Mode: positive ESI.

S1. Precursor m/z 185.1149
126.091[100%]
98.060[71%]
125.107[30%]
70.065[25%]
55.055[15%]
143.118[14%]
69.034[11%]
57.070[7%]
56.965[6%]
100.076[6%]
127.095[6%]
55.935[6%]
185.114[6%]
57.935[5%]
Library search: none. No formula scored well. Low-mass fragments fit 143.118 C7H15N2O+, 126.091 C7H12NO+, 125.107 C7H13N2+, 57.070 C4H9+. RT 4.1 min.

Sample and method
Species: Homo sapiens
Instrument: Q Exactive
This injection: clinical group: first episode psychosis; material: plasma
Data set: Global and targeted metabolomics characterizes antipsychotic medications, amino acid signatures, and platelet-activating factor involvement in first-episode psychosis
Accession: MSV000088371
